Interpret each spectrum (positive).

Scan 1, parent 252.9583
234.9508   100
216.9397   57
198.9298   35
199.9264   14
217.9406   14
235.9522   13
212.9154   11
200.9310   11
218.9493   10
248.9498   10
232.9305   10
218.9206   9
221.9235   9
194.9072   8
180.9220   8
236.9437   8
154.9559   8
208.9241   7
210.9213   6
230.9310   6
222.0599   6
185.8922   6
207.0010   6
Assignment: Reads as inorganic or metal-containing ion. It comes off at 246 s.

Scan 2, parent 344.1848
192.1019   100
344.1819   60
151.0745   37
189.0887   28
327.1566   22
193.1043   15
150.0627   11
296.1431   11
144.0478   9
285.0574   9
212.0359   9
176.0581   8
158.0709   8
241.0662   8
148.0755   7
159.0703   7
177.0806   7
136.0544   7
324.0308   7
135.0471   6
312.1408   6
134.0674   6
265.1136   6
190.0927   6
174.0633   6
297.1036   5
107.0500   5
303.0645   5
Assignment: Precursor loses NH3 to 327.1566. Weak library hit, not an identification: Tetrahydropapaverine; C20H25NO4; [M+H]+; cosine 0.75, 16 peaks. It comes off at 311 s.

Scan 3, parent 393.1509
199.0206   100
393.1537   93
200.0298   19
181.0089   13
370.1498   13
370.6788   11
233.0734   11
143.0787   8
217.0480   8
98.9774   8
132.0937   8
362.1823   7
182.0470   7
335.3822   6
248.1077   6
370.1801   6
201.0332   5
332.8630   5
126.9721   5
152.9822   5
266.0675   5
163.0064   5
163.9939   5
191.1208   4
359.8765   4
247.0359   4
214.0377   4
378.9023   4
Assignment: Best ion formula, uncertain: C18H26NaO8+. It comes off at 307 s.
Fragment ions: m/z 393.1537 precursor | m/z 217.0480 C10H10NaO4+ | m/z 199.0206 C6H8NaO6+ | m/z 181.0089 C6H6NaO5+
Structure candidates for C18H26O8 [M+Na]+, most likely first: CC(C)c1cc(OC2OC(C(=O)O)C(O)C(O)C2O)cc(C(C)C)c1O, p=20% | something else, p=80%

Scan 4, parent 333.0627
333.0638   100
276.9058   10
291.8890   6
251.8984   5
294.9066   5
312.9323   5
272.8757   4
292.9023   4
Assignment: Ion formula C12H14N4NaO4S+; adduct and structure open. This ion alone may not settle the call. It comes off at 366 s.

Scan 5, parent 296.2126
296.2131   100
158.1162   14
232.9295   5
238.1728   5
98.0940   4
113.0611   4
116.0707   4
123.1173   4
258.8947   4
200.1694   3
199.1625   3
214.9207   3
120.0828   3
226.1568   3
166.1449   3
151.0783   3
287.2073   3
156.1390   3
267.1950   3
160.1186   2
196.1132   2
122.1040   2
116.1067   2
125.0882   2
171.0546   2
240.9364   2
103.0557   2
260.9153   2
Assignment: Low-mass fragments fit 123.1173 C9H15+. It comes off at 242 s.

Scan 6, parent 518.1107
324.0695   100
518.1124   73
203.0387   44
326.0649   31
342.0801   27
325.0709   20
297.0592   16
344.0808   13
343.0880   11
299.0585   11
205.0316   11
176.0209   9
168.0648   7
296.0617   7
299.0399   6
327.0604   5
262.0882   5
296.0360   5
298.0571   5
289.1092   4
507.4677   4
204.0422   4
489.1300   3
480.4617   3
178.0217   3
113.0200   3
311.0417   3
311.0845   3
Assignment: [M+H]+ of C24H21ClFN3O7; a weak lead is 1-hydroxymidazolam beta-glucuronide, O=C(O)C1OC(OCc2ncc3n2-c2ccc(Cl)cc2C(c2ccccc2F)=NC3)C(O)C(O)C1O or something close to it. Likely class: Benzodiazepines. It comes off at 325 s.
Fragment ions: m/z 518.1124 precursor | m/z 342.0801 C18H14ClFN3O+ | m/z 297.0592 C17H11ClFN2+
Structure candidates for C24H21ClFN3O7 [M+H]+, most likely first: 1-hydroxymidazolam beta-glucuronide, O=C(O)C1OC(OCc2ncc3n2-c2ccc(Cl)cc2C(c2ccccc2F)=NC3)C(O)C(O)C1O, p=64% | 4-hydroxymidazolam beta-glucuronide, Cc1ncc2n1-c1ccc(Cl)cc1C(c1ccccc1F)=NC2OC1OC(C(=O)O)C(O)C(O)C1O, p=5% | something else, p=31%

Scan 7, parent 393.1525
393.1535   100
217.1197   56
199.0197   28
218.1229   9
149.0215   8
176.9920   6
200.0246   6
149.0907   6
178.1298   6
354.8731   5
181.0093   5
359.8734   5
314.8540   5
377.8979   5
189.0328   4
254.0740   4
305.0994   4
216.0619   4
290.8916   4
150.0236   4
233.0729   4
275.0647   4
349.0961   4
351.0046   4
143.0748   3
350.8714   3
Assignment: Precursor loses C6H8O6 to 217.1197. Low-mass fragments fit 149.0907 C5H13N2O3+. It comes off at 337 s.

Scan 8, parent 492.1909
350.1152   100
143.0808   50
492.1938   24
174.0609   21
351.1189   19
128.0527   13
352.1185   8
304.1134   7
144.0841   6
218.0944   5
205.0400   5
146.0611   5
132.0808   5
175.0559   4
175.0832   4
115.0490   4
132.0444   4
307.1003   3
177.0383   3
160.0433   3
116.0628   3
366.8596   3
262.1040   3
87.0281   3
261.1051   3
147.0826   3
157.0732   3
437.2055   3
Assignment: Likely CCN1CCN(C(=O)NC(C(=O)NCC2NC(C(=O)O)C(C)(C)S2)c2ccccc2)C(=O)C1=O (C22H29N5O6S, [M+H]+). Likely class: Carboxylic acids and derivatives. It comes off at 328 s.
Fragment ions: m/z 492.1938 precursor | m/z 175.0832 C5H11N4O3+ | m/z 146.0611 C9H8NO+ | m/z 143.0808 C6H11N2O2+ | m/z 132.0808 C9H10N+ | m/z 128.0527 C6H10NS+
Structure candidates for C22H29N5O6S [M+H]+, most likely first: CCN1CCN(C(=O)NC(C(=O)NCC2NC(C(=O)O)C(C)(C)S2)c2ccccc2)C(=O)C1=O, p=75% | something else, p=25%

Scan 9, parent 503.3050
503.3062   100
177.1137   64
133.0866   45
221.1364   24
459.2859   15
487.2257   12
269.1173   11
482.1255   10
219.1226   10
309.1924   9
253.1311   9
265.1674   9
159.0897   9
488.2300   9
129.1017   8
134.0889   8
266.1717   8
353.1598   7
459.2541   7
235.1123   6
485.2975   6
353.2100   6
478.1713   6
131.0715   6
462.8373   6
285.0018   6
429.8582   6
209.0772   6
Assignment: Ranked ion formulas (unconfirmed): C23H43N4O8+, score 0.11; C27H43N4O3S+, score 0.11. It comes off at 283 s.

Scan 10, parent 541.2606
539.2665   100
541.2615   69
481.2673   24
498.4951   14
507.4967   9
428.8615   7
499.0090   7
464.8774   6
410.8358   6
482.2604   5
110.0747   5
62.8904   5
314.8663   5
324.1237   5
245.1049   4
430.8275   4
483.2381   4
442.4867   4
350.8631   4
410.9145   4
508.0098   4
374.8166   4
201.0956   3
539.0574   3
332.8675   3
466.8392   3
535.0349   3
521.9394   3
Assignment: Ion formula C22H46KO12+; adduct and structure open. This ion alone may not settle the call. It comes off at 283 s.

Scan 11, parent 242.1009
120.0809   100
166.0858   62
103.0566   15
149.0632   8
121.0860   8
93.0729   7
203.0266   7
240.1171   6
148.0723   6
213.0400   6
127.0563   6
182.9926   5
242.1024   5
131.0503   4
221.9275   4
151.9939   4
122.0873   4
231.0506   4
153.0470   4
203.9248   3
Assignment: Ranked ion formulas (unconfirmed): C11H16NO5+, score 0.31. It comes off at 83 s.

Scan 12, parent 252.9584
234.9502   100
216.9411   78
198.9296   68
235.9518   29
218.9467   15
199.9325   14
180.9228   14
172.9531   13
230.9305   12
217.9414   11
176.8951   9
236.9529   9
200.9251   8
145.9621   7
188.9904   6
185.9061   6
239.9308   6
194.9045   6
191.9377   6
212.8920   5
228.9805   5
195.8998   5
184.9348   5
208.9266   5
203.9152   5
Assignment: Reads as inorganic or metal-containing ion. It comes off at 151 s.

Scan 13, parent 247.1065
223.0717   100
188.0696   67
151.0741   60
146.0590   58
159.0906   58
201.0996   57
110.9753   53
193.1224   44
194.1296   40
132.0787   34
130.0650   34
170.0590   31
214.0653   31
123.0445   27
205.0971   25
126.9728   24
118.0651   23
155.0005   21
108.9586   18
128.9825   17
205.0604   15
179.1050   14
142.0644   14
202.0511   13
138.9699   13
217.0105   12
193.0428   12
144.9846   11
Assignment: [M+H]+ of C13H14N2O3; best candidate, uncertain: N-Acetyltryptophan, CC(=O)NC(Cc1c[nH]c2ccccc12)C(=O)O. It comes off at 310 s.

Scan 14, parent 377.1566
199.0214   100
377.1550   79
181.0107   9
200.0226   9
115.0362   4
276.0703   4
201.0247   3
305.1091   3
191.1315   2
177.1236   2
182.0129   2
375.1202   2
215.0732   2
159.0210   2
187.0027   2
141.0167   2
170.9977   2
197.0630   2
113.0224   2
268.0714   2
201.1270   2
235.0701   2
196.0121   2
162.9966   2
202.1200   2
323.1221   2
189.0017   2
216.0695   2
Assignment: Best ion formula, uncertain: C18H26NaO7+. It comes off at 399 s.
Fragment ions: m/z 377.1550 precursor | m/z 181.0107 C6H6NaO5+
Structure candidates for C18H26O7 [M+Na]+, most likely first: Propofol .beta.-Glucuronide, CC(C)c1cccc(C(C)C)c1OC1OC(C(=O)O)C(O)C(O)C1O, p=17% | something else, p=83%

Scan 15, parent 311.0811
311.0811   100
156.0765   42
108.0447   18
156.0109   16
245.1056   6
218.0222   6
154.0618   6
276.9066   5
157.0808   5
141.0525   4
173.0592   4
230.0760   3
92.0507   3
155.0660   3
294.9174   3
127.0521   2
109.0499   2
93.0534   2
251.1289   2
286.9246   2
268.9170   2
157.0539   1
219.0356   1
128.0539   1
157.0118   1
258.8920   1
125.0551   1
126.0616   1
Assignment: Likely Sulfadimethoxine, COc1cc(NS(=O)(=O)c2ccc(N)cc2)nc(OC)n1 (C12H14N4O4S, [M+H]+). Likely class: Benzene and substituted derivatives. It comes off at 365 s.
Fragment ions: m/z 311.0811 precursor | m/z 245.1056 C12H13N4O2+ loss of H2O2S | m/z 218.0222 C6H8N3O4S+ loss of C6H7N | m/z 156.0765 C6H10N3O2+ | m/z 156.0109 C6H6NO2S+ | m/z 154.0618 C6H8N3O2+ | m/z 108.0447 C6H6NO+ | m/z 92.0507 C6H6N+
Structure candidates for C12H14N4O4S [M+H]+, most likely first: Sulfadimethoxine, COc1cc(NS(=O)(=O)c2ccc(N)cc2)nc(OC)n1, p=77% | sulphamoprine, COc1cc(OC)nc(NS(=O)(=O)c2ccc(N)cc2)n1, p=9% | Sulfadoxine, COc1ncnc(NS(=O)(=O)c2ccc(N)cc2)c1OC, p=5% | something else, p=9%

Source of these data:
Source given for the study: Mus musculus
Mass spectrometer: maXis 4G
Clinical group: diseased lung
Material: lung tissue
Title: Subset of metabolome from diseased human lung for protocol example
